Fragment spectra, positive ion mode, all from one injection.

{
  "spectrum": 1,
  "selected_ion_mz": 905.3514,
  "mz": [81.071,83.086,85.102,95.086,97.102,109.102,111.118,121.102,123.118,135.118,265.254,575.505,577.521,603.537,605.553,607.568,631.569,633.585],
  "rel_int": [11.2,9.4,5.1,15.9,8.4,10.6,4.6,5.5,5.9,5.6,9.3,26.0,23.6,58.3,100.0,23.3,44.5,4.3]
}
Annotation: By mass alone: 135.118 C10H15+, 123.118 C9H15+, 121.102 C9H13+, 109.102 C8H13+, 97.102 C7H13+, 95.086 C7H11+, 85.102 C6H13+, 83.086 C6H11+, 81.071 C6H9+. The spectrum may be mixed. Elutes at 1043 s. CE 25.

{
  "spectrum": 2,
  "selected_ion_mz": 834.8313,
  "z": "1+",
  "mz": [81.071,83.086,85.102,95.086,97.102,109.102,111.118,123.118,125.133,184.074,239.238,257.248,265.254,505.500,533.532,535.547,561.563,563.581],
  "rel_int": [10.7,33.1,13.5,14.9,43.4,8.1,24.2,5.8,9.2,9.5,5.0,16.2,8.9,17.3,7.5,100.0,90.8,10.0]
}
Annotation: Likely formula C54H104O4 ([M+NH4]+, ion C54H108NO4+). (p = 0.74). Elutes at 1071 s. CE 25.
Peak formulas, by exact mass: m/z 81.071 C6H9+; m/z 83.086 C6H11+; m/z 85.102 C6H13+; m/z 95.086 C7H11+; m/z 97.102 C7H13+; m/z 109.102 C8H13+; m/z 111.118 C8H15+; m/z 123.118 C9H15+; m/z 125.133 C9H17+; m/z 533.532 C36H69O2+; m/z 561.563 C38H73O2+; m/z 563.581 C38H75O2+

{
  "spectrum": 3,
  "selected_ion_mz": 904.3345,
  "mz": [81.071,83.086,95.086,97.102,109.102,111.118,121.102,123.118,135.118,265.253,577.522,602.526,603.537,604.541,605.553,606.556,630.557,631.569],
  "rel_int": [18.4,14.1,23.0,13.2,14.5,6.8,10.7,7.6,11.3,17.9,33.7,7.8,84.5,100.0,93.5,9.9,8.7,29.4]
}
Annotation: By mass alone: 135.118 C10H15+, 123.118 C9H15+, 121.102 C9H13+, 111.118 C8H15+, 109.102 C8H13+, 97.102 C7H13+, 95.086 C7H11+, 83.086 C6H11+, 81.071 C6H9+. The spectrum may be mixed. Elutes at 1041 s. CE 25.

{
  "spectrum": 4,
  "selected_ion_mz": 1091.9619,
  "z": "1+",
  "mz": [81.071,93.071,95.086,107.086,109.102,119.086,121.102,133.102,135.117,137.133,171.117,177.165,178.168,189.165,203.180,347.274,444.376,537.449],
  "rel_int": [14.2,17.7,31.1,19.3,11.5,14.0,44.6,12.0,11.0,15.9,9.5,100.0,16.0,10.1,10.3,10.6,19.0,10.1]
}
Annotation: By mass alone: 137.133 C10H17+, 135.117 C10H15+, 133.102 C10H13+, 121.102 C9H13+, 119.086 C9H11+, 109.102 C8H13+, 107.086 C8H11+, 95.086 C7H11+, 93.071 C7H9+, 81.071 C6H9+. Elutes at 1074 s. CE 25.

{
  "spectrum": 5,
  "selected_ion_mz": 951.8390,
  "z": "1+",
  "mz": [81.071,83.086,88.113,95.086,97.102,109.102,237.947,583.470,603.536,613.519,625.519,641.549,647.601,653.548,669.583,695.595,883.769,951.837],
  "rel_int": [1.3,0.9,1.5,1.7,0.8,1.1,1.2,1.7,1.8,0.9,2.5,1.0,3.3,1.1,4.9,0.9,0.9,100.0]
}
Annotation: By mass alone: 109.102 C8H13+, 97.102 C7H13+, 95.086 C7H11+, 88.113 C5H14N+, 83.086 C6H11+, 81.071 C6H9+. Elutes at 1059 s. CE 25.

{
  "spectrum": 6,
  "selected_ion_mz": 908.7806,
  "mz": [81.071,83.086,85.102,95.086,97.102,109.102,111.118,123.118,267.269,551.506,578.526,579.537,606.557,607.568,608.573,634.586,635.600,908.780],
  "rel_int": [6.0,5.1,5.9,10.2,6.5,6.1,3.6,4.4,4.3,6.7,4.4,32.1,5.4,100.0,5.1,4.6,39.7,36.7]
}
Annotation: Tentative composition C57H104NaO6+. The spectrum may be mixed. Elutes at 1070 s. CE 25.

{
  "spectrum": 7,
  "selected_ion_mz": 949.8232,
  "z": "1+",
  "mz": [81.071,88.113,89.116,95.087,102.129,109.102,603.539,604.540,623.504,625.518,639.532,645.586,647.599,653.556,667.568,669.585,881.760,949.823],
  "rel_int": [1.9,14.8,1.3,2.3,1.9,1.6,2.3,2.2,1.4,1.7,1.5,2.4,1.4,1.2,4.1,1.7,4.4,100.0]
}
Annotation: Composition C60H110NaO6+; not identified further. This ion alone may not settle the call. Elutes at 1048 s. CE 25.

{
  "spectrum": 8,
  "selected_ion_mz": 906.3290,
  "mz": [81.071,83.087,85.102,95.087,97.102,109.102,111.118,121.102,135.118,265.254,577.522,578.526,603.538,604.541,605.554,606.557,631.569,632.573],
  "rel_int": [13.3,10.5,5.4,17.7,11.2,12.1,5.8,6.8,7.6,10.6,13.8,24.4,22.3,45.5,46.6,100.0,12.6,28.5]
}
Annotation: By mass alone: 135.118 C10H15+, 121.102 C9H13+, 111.118 C8H15+, 109.102 C8H13+, 97.102 C7H13+, 95.087 C7H11+, 85.102 C6H13+, 83.087 C6H11+, 81.071 C6H9+. The spectrum may be mixed. Elutes at 1041 s. CE 25.

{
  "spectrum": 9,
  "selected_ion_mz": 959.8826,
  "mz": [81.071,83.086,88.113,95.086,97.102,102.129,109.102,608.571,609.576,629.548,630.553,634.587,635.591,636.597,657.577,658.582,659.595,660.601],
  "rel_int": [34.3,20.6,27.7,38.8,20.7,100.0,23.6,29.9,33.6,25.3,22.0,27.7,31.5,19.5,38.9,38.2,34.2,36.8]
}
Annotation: Tentative composition C61H116NO6+. What was isolated is the M+1 isotope of that ion. (p = 0.79). Elutes at 1048 s. CE 25.

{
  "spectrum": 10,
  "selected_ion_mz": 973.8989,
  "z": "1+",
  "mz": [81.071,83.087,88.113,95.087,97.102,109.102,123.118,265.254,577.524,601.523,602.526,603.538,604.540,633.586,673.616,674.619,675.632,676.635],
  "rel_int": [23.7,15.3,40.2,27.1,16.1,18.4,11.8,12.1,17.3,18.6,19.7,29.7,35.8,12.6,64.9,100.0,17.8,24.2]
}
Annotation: Composition C62H118NO6+; not identified further. Class: Glycerolipids. What was isolated is the M+1 isotope of that ion. (p = 0.97). Elutes at 1056 s. CE 25.

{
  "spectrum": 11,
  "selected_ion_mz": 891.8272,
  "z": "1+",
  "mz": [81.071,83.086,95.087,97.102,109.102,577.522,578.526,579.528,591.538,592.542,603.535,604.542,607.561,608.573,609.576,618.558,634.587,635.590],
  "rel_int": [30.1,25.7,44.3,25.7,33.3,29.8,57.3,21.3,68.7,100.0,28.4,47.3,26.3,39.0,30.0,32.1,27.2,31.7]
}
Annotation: Tentative composition C56H108NO6+. What was isolated is the M+1 isotope of that ion. (p = 0.72). Elutes at 1055 s. CE 25.

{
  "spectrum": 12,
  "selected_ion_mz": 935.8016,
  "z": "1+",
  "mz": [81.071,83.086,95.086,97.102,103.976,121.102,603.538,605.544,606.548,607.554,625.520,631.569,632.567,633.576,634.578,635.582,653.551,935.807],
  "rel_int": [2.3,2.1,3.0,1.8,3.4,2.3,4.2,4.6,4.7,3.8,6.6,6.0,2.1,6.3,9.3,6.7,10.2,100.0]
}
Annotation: Tentative composition C59H106NaO6+. Elutes at 1038 s. CE 25.

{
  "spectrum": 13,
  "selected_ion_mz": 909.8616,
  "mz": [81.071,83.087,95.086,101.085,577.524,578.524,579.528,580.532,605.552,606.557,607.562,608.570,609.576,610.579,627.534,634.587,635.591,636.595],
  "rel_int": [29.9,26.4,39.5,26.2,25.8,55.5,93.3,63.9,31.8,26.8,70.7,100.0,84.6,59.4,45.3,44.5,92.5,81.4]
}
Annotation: Composition C56H113N2O6+; not identified further. This ion alone may not settle the call. (p = 0.98). Elutes at 1059 s. CE 25.
Peak formulas, by exact mass: m/z 81.071 C6H9+; m/z 83.087 C6H11+; m/z 95.086 C7H11+; m/z 605.552 C34H73N2O6+; m/z 627.534 C36H71N2O6+

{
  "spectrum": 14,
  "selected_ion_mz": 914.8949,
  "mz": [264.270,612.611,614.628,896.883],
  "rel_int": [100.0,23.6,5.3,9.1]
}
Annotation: Tentative composition C60H116NO4+. Elutes at 1035 s. CE 25.

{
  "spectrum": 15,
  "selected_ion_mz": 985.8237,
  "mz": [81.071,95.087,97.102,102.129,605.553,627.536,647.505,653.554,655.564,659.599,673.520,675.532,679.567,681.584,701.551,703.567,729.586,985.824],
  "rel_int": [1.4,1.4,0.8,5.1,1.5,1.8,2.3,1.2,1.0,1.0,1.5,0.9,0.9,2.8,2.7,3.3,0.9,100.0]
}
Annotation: Composition C63H110NaO6+; not identified further. (p = 0.95). Elutes at 1035 s. CE 25.
Peak formulas, by exact mass: m/z 81.071 C6H9+; m/z 95.087 C7H11+; m/z 97.102 C7H13+; m/z 627.536 C39H72NaO4+; m/z 647.505 C41H68NaO4+; m/z 659.599 C41H80NaO4+; m/z 673.520 C43H70NaO4+; m/z 679.567 C43H76NaO4+; m/z 681.584 C43H78NaO4+; m/z 701.551 C45H74NaO4+; m/z 703.567 C45H76NaO4+; m/z 729.586 C47H78NaO4+; m/z 985.824 precursor

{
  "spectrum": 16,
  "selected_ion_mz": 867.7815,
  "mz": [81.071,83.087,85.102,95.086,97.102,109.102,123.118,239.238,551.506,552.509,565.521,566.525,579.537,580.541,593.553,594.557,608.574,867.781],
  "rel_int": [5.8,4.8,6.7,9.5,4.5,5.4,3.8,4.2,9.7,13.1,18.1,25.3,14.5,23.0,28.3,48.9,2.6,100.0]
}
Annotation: Composition C55H104NaO5+; not identified further. This ion alone may not settle the call. The spectrum may be mixed. Elutes at 1049 s. CE 25.

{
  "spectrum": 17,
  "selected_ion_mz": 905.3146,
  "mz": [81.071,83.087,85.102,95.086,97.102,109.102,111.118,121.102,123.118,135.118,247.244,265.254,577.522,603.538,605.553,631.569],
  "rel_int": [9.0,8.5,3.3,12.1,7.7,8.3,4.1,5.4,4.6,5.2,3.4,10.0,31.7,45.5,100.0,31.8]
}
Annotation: By mass alone: 135.118 C10H15+, 121.102 C9H13+, 109.102 C8H13+, 97.102 C7H13+, 95.086 C7H11+, 83.087 C6H11+, 81.071 C6H9+. Elutes at 1041 s. CE 25.

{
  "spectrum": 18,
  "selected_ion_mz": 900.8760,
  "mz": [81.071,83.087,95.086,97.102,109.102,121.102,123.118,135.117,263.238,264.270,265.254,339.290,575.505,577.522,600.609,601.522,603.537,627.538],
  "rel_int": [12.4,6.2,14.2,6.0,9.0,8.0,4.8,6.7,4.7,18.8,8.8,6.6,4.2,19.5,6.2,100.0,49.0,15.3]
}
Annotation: By mass alone: 135.117 C10H15+, 121.102 C9H13+, 109.102 C8H13+, 97.102 C7H13+, 95.086 C7H11+, 83.087 C6H11+, 81.071 C6H9+. The spectrum may be mixed. Elutes at 1031 s. CE 25.

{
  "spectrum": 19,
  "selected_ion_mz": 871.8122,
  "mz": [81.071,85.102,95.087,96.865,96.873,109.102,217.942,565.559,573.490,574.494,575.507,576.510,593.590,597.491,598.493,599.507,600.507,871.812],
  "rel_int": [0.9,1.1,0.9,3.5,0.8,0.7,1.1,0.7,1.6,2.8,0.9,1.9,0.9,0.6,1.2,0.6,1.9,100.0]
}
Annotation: Tentative composition C55H108NaO5+. This ion alone may not settle the call. Elutes at 1076 s. CE 25.

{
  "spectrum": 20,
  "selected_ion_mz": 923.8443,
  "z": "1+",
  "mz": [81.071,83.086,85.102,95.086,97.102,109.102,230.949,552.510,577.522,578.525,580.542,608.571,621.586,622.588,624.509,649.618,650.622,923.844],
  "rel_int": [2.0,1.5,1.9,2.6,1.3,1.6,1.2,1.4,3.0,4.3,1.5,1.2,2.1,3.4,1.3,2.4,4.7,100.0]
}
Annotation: Composition C59H112NaO5+; not identified further. This ion alone may not settle the call. (p = 0.92). Elutes at 1074 s. CE 25.
Peak formulas, by exact mass: m/z 81.071 C6H9+; m/z 83.086 C6H11+; m/z 85.102 C6H13+; m/z 95.086 C7H11+; m/z 97.102 C7H13+; m/z 109.102 C8H13+; m/z 923.844 precursor

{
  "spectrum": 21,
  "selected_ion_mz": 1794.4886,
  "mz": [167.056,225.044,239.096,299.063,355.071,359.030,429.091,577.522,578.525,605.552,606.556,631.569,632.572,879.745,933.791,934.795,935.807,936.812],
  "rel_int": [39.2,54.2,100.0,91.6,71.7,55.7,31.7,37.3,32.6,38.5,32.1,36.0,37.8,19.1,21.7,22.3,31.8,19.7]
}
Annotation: Reads as siloxane background ion. (p = 0.95). Elutes at 1037 s. CE 25.

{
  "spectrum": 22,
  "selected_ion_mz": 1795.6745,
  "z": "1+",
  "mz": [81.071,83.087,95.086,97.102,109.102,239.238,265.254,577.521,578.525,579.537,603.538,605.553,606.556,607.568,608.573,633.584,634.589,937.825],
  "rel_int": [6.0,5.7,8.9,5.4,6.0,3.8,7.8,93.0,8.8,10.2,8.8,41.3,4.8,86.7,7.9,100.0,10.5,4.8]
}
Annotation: Tentative composition C114H220NO12+. This ion alone may not settle the call. Much of the strong signal is not assigned to this ion. Elutes at 1056 s. CE 25.

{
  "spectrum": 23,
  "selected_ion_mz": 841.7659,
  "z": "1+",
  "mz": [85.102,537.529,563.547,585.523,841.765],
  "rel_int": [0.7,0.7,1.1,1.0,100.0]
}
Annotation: Likely formula C53H102O5 ([M+Na]+, ion C53H102NaO5+). (p = 0.82). Elutes at 1050 s. CE 25.
Peak formulas, by exact mass: m/z 85.102 C6H13+; m/z 537.529 C35H69O3+; m/z 563.547 C37H71O3+; m/z 841.765 precursor

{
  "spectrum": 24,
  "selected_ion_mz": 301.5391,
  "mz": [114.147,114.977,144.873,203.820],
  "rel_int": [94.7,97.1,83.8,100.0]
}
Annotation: Reads as inorganic or metal-containing ion. (p = 0.65) The spectrum may be mixed. Elutes at 1043 s. CE 25.

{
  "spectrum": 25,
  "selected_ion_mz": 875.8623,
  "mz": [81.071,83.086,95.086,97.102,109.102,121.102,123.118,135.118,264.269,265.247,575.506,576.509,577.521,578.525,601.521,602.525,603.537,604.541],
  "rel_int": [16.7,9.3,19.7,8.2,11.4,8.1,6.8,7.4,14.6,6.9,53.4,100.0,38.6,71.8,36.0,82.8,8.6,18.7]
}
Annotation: By mass alone: 135.118 C10H15+, 123.118 C9H15+, 121.102 C9H13+, 109.102 C8H13+, 97.102 C7H13+, 95.086 C7H11+, 83.086 C6H11+, 81.071 C6H9+. The spectrum may be mixed. Elutes at 1031 s. CE 25.

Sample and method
Acquired on: Thermo Q Exactive Plus Orbitrap
Method: positive mode, reversed phase C18
Run type: pooled QC
Sample: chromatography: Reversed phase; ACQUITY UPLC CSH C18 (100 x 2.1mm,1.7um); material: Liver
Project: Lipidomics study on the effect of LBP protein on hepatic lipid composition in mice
